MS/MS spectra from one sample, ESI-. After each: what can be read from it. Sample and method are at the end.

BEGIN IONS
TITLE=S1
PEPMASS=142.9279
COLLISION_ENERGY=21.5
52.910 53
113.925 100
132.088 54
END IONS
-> Reads as inorganic or metal-containing ion. This scan alone may not settle the call. The spectrum may be mixed. RT = 0.0 min

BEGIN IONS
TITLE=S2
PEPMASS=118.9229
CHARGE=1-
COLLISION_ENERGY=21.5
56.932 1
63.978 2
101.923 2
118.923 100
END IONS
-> Reads as inorganic or metal-containing ion. This scan alone may not settle the call. RT = 0.0 min

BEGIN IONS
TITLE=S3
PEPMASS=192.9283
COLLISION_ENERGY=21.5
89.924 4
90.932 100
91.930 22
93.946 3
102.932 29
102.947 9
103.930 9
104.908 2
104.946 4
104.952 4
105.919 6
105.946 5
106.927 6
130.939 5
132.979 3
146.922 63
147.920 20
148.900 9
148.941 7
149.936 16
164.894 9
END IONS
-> Reads as inorganic or metal-containing ion. RT = 0.0 min

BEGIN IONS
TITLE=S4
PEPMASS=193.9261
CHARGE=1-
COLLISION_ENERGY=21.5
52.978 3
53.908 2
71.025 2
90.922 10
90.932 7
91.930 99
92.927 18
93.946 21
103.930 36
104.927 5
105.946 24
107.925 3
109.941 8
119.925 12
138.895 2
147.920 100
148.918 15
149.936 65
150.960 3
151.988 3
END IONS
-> Reads as inorganic or metal-containing ion. RT = 0.0 min

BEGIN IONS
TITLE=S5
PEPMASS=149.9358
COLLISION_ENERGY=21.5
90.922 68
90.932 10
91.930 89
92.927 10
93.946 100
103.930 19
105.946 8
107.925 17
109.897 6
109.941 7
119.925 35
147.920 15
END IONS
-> Reads as inorganic or metal-containing ion. RT = 0.1 min

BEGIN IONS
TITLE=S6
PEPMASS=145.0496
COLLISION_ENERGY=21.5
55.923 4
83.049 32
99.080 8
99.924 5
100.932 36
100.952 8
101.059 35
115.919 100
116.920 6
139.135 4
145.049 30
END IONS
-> Reads as inorganic or metal-containing ion. This scan alone may not settle the call. The spectrum may be mixed. RT = 0.1 min

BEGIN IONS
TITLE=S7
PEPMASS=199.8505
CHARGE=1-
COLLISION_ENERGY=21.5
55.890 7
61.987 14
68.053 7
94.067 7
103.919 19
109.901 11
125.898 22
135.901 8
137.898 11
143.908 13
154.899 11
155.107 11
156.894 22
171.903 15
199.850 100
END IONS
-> Reads as inorganic or metal-containing ion. RT = 0.0 min

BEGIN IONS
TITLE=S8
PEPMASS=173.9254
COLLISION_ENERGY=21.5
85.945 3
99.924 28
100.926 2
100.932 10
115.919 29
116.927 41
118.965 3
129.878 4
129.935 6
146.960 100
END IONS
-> Reads as inorganic or metal-containing ion. RT = 0.1 min

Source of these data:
Organism or sample type: Solanum lycopersicum
Instrument: Thermo Q Exactive Plus Orbitrap
Study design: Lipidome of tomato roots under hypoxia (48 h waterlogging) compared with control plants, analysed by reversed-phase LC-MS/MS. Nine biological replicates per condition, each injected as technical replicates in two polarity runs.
This injection: material: roots; extract: isopropanol/chloroform/methanol lipid extraction; treatment: hypoxia (48 h waterlogging); method: C30 reversed phase, negative mode; strain: Moneymaker
Data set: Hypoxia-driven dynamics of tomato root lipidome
